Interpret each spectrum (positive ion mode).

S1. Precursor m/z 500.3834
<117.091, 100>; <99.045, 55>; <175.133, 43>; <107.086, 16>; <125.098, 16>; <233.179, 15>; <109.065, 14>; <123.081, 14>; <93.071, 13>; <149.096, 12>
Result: Tentative formulas, best first: C30H50N3O3+, score 0.53. If right, neutral C30H49N3O3, [M+H]+. Assuming C30H50N3O3+: fragment formulas: 175.133 C9H19O3+, 149.096 C10H13O+, 117.091 C6H13O2+, 109.065 C7H9O+, 107.086 C8H11+, 99.045 C5H7O2+. It comes off at 3.9 min.

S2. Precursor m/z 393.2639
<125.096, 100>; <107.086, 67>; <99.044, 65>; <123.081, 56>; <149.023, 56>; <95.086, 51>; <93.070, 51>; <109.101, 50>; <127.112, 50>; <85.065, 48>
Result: Ion formula probably C23H37O5+. This scan alone may not settle the call. It comes off at 4.4 min.
Assigned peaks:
  m/z 149.023 C8H5O3+
  m/z 127.112 C8H15O+
  m/z 109.101 C8H13+
  m/z 107.086 C8H11+
  m/z 99.044 C5H7O2+
  m/z 95.086 C7H11+
  m/z 93.070 C7H9+
  m/z 85.065 C5H9O+

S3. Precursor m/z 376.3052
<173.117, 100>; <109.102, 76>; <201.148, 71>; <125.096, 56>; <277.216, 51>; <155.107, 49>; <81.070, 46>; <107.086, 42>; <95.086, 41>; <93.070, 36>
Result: Likely formula C20H38O5 ([M+NH4]+, ion C20H42NO5+). It comes off at 4.8 min.
Assigned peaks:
  m/z 277.216 C18H29O2+ (C2H13NO3 lost)
  m/z 201.148 C11H21O3+
  m/z 173.117 C9H17O3+
  m/z 155.107 C9H15O2+
  m/z 109.102 C8H13+
  m/z 107.086 C8H11+
  m/z 95.086 C7H11+
  m/z 93.070 C7H9+
  m/z 81.070 C6H9+

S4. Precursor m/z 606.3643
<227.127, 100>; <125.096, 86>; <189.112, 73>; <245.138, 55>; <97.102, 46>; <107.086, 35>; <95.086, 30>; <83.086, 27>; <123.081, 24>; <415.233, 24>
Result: Tentative formulas, best first: C33H52NO9+, score 0.62. If right, neutral C33H48O9, [M+NH4]+. Assuming C33H52NO9+: main product ions: 415.233 C21H35O8+, 245.138 C12H21O5+, 227.127 C12H19O4+, 189.112 C9H17O4+, 107.086 C8H11+, 97.102 C7H13+, 95.086 C7H11+, 83.086 C6H11+. It comes off at 4.4 min.

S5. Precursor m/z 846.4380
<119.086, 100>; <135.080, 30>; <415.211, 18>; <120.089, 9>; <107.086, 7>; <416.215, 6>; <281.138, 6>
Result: Small ions: 119.086 C9H11+, 107.086 C8H11+. It comes off at 4.9 min.

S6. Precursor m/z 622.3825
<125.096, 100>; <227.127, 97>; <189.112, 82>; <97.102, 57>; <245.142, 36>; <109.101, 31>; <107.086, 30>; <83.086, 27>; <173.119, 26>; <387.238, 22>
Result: Ion formula probably C30H56NO12+. It comes off at 4.6 min.
Assigned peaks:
  m/z 387.238 C20H35O7+
  m/z 245.142 C15H19NO2+•
  m/z 227.127 C12H19O4+
  m/z 189.112 C9H17O4+
  m/z 173.119 C12H15N+•
  m/z 109.101 C8H13+
  m/z 107.086 C8H11+
  m/z 97.102 C7H13+
  m/z 83.086 C6H11+

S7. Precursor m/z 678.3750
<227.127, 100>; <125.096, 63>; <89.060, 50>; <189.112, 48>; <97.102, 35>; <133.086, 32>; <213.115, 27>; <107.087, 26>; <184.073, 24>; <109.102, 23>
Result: Small ions: 133.086 C6H13O3+, 109.102 C8H13+, 97.102 C7H13+, 89.060 C4H9O2+. It comes off at 4.6 min.

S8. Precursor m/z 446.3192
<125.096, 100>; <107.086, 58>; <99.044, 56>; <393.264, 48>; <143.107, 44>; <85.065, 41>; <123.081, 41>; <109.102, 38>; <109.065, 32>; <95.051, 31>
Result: Small ions: 143.107 C8H15O2+, 109.102 C8H13+, 109.065 C7H9O+, 107.086 C8H11+, 99.044 C5H7O2+, 85.065 C5H9O+. It comes off at 3.7 min.

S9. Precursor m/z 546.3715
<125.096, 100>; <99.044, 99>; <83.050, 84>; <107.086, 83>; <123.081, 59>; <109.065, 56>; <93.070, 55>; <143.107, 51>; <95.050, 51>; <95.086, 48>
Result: Small ions: 143.107 C8H15O2+, 109.065 C7H9O+, 107.086 C8H11+, 99.044 C5H7O2+, 95.086 C7H11+, 95.050 C6H7O+, 93.070 C7H9+, 83.050 C5H7O+. It comes off at 4.2 min.

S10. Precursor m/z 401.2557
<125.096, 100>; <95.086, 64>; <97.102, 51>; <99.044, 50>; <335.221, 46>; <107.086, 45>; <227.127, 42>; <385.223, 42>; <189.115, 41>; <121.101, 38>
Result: Small ions: 121.101 C9H13+, 107.086 C8H11+, 99.044 C5H7O2+, 97.102 C7H13+, 95.086 C7H11+. It comes off at 4.1 min.

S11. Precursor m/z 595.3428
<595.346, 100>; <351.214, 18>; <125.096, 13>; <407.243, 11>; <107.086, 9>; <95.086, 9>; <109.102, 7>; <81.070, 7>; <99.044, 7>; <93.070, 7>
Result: Small ions: 109.102 C8H13+, 107.086 C8H11+, 99.044 C5H7O2+, 95.086 C7H11+, 93.070 C7H9+, 81.070 C6H9+. It comes off at 4.8 min.

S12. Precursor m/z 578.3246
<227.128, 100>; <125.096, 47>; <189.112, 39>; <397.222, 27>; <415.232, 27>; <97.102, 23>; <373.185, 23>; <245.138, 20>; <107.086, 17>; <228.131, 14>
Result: Small ions: 107.086 C8H11+, 97.102 C7H13+. It comes off at 4.5 min.

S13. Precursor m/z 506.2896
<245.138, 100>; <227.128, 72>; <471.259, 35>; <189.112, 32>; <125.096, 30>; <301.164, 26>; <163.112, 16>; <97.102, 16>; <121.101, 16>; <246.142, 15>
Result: Small ions: 121.101 C9H13+, 97.102 C7H13+. It comes off at 4.0 min.

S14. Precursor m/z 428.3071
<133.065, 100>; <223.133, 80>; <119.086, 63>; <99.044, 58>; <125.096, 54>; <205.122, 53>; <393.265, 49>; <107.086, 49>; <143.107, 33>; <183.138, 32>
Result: Small ions: 143.107 C8H15O2+, 119.086 C9H11+, 107.086 C8H11+, 99.044 C5H7O2+. It comes off at 4.5 min.

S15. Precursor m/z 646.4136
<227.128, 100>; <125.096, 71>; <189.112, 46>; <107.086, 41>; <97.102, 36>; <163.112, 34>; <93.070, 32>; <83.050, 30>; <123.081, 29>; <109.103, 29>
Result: Tentative formulas, best first: C33H60NO11+, score 0.12. Small ions: 163.112 C11H15O+, 107.086 C8H11+, 97.102 C7H13+, 93.070 C7H9+, 83.050 C5H7O+. It comes off at 4.7 min.

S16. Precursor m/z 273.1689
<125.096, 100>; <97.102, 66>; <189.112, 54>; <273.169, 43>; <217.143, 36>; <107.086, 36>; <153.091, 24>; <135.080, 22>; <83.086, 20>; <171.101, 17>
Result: Likely formula C14H24O5 ([M+H]+, ion C14H25O5+). It comes off at 3.7 min.
Assigned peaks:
  m/z 273.169 C14H25O5+ precursor
  m/z 217.143 C11H21O4+ (C3H4O lost)
  m/z 189.112 C9H17O4+ (C5H8O lost)
  m/z 171.101 C9H15O3+
  m/z 153.091 C9H13O2+
  m/z 107.086 C8H11+
  m/z 97.102 C7H13+
  m/z 83.086 C6H11+

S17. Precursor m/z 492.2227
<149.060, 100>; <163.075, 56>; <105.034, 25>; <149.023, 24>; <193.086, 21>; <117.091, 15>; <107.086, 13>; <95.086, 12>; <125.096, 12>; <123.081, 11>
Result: Likely formula C25H30O9 ([M+NH4]+, ion C25H34NO9+). Likely class: Benzene and substituted derivatives. It comes off at 4.8 min.
Assigned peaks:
  m/z 193.086 C11H13O3+
  m/z 163.075 C10H11O2+
  m/z 149.060 C9H9O2+
  m/z 149.023 C8H5O3+
  m/z 117.091 C6H13O2+
  m/z 107.086 C8H11+
  m/z 105.034 C7H5O+
  m/z 95.086 C7H11+

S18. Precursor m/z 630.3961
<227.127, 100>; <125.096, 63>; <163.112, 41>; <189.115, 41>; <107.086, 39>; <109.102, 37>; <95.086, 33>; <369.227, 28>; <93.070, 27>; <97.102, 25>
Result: Tentative formulas, best first: C34H57NNaO8+, score 0.13. Small ions: 163.112 C11H15O+, 109.102 C8H13+, 107.086 C8H11+, 97.102 C7H13+, 95.086 C7H11+, 93.070 C7H9+. It comes off at 5.0 min.

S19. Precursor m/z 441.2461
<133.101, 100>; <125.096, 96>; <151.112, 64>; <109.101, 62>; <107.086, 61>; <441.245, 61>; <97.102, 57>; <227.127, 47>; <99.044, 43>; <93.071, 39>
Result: Small ions: 151.112 C10H15O+, 133.101 C10H13+, 109.101 C8H13+, 107.086 C8H11+, 99.044 C5H7O2+, 97.102 C7H13+. It comes off at 4.4 min.

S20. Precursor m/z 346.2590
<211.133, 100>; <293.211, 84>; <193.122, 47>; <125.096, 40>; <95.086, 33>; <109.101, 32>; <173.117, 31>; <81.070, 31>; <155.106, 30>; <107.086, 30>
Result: Likely formula C18H32O5 ([M+NH4]+, ion C18H36NO5+). It comes off at 4.1 min.
Assigned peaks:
  m/z 293.211 C18H29O3+ (2 H2O + NH3 lost)
  m/z 173.117 C9H17O3+
  m/z 155.106 C9H15O2+
  m/z 109.101 C8H13+
  m/z 107.086 C8H11+
  m/z 95.086 C7H11+
  m/z 81.070 C6H9+

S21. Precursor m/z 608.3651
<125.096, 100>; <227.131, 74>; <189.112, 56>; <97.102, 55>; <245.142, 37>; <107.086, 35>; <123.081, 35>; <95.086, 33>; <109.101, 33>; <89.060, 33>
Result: Ion formula probably C29H54NO12+. This scan alone may not settle the call. It comes off at 4.7 min.
Assigned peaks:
  m/z 245.142 C15H19NO2+•
  m/z 227.131 C15H17NO+•
  m/z 189.112 C9H17O4+
  m/z 109.101 C8H13+
  m/z 107.086 C8H11+
  m/z 97.102 C7H13+
  m/z 95.086 C7H11+
  m/z 89.060 C4H9O2+

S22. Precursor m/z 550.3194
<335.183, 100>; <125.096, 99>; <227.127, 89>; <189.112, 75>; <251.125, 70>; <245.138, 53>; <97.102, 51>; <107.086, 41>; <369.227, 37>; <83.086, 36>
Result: Small ions: 107.086 C8H11+, 97.102 C7H13+, 83.086 C6H11+. It comes off at 4.3 min.

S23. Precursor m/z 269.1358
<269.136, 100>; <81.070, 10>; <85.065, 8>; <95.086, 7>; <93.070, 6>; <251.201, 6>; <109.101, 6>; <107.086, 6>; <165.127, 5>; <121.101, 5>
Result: Ion formula probably C12H22NaO5+. It comes off at 4.6 min.
Assigned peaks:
  m/z 269.136 C12H22NaO5+ precursor
  m/z 165.127 C11H17O+
  m/z 121.101 C9H13+
  m/z 109.101 C8H13+
  m/z 107.086 C8H11+
  m/z 95.086 C7H11+
  m/z 93.070 C7H9+
  m/z 85.065 C5H9O+
  m/z 81.070 C6H9+

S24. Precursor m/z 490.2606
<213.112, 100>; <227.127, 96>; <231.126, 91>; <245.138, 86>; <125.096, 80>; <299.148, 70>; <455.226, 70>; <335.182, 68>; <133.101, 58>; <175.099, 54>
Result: Small ions: 133.101 C10H13+. It comes off at 4.0 min.

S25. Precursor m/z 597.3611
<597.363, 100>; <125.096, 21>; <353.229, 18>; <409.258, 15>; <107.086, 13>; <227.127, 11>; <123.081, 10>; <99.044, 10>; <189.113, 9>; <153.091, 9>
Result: Tentative formulas, best first: C36H53O5S+, score 0.60. If right, neutral C36H52O5S, [M+H]+. Assuming C36H53O5S+: assigned ions: 409.258 C27H37OS+, 353.229 C24H33S+, 227.127 C12H19O4+, 189.113 C9H17O4+, 153.091 C9H13O2+, 107.086 C8H11+, 99.044 C5H7O2+. It comes off at 4.5 min.

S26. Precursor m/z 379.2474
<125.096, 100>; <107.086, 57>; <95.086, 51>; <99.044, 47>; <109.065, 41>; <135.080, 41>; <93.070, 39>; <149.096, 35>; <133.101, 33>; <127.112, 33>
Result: Likely formula C22H34O5 ([M+H]+, ion C22H35O5+). It comes off at 3.6 min.
Assigned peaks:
  m/z 149.096 C10H13O+
  m/z 133.101 C10H13+
  m/z 127.112 C8H15O+
  m/z 109.065 C7H9O+
  m/z 107.086 C8H11+
  m/z 99.044 C5H7O2+
  m/z 95.086 C7H11+
  m/z 93.070 C7H9+

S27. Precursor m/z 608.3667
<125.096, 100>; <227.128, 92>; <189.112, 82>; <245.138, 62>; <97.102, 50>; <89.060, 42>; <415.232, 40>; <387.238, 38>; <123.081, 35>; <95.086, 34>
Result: Ion formula probably C29H54NO12+. It comes off at 4.3 min.
Assigned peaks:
  m/z 415.232 C21H35O8+
  m/z 387.238 C20H35O7+
  m/z 245.138 C12H21O5+
  m/z 227.128 C12H19O4+
  m/z 189.112 C9H17O4+
  m/z 97.102 C7H13+
  m/z 95.086 C7H11+
  m/z 89.060 C4H9O2+

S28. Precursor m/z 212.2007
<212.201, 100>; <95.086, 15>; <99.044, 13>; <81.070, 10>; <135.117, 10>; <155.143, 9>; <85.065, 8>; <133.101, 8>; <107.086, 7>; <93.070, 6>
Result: Likely formula C13H25NO ([M+H]+, ion C13H26NO+). It comes off at 3.7 min.

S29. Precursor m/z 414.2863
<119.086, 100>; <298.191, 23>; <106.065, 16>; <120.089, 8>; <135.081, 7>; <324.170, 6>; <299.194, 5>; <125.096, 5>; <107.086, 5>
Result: Ion formula probably C23H36N5O2+. This ion alone may not settle the call. It comes off at 4.8 min.
Assigned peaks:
  m/z 298.191 C18H24N3O+
  m/z 119.086 C9H11+
  m/z 107.086 C8H11+
  m/z 106.065 C7H8N+

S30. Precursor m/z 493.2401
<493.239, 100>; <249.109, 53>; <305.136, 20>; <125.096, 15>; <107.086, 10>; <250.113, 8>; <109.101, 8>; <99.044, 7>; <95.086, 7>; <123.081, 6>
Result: Likely formula C24H38O9 ([M+Na]+, ion C24H38NaO9+). It comes off at 4.4 min.
Assigned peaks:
  m/z 493.239 C24H38NaO9+ precursor
  m/z 305.136 C15H22NaO5+
  m/z 249.109 C12H18NaO4+
  m/z 109.101 C8H13+
  m/z 107.086 C8H11+
  m/z 99.044 C5H7O2+
  m/z 95.086 C7H11+

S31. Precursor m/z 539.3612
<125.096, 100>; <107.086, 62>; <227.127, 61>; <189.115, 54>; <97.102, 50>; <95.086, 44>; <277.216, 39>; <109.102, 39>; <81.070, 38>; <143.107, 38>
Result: Small ions: 143.107 C8H15O2+, 109.102 C8H13+, 107.086 C8H11+, 97.102 C7H13+, 95.086 C7H11+, 81.070 C6H9+. It comes off at 4.5 min.

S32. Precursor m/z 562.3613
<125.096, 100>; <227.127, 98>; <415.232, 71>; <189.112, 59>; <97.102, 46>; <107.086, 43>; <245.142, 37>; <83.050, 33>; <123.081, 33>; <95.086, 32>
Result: Tentative formulas, best first: C27H53N3O7P+, score 0.40. Small ions: 107.086 C8H11+, 97.102 C7H13+, 95.086 C7H11+, 83.050 C5H7O+. It comes off at 4.3 min.

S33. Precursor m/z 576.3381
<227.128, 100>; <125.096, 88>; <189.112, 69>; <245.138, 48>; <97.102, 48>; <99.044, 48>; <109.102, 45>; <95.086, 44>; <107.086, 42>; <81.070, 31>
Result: Tentative formulas, best first: C28H50NO11+, score 0.71. Assuming C28H50NO11+: assigned ions: 245.138 C12H21O5+, 227.128 C12H19O4+, 189.112 C9H17O4+, 109.102 C8H13+, 107.086 C8H11+, 99.044 C5H7O2+, 97.102 C7H13+, 95.086 C7H11+, 81.070 C6H9+. It comes off at 4.9 min.

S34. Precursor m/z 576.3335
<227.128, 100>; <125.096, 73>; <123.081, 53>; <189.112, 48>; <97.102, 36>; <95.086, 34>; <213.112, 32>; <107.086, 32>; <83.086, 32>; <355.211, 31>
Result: Small ions: 107.086 C8H11+, 97.102 C7H13+, 95.086 C7H11+, 83.086 C6H11+. It comes off at 4.5 min.

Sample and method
Organism or sample type: Homo sapiens
MS platform: Q Exactive
Preparation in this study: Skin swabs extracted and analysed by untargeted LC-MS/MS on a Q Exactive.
Material: skin swab
Study: MS Person Group 2
